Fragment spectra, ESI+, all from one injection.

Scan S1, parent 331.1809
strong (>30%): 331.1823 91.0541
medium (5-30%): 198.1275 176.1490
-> Best ion formula, uncertain: C22H23N2O+. Estimated probability 0.77. Retention 362 s.
Peak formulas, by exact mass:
- 91.0541 = C7H7+
- 198.1275 = C14H16N+ (loss of C8H7NO)
- 331.1823 = precursor

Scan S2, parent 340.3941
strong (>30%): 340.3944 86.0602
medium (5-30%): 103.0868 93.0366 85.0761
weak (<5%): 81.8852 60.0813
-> Fragments with one fitting formula: 103.0868 C4H11N2O+, 86.0602 C4H8NO+, 85.0761 C4H9N2+, 60.0813 C3H10N+. Retention 426 s.

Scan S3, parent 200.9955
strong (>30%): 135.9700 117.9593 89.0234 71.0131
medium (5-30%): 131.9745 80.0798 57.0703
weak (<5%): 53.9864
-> Fragments with one fitting formula: 89.0234 C3H5O3+, 71.0131 C3H3O2+. Retention 436 s.

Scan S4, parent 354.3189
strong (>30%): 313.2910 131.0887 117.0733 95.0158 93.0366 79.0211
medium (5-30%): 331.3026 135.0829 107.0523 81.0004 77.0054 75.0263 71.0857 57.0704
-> Fragments with one fitting formula: 71.0857 C5H11+, 57.0704 C4H9+. Retention 512 s.

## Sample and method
Source: Homo sapiens
Mass spectrometer: Q Exactive
Sampling clock time: 11:15
Method: C18 positive mode Q Exactive
Material: blood plasma
Clinical group: sleep deprivation
Time: Visit1
Extract: methanol-water (4:1)
Dataset: ONR Primary - Human-Plasma
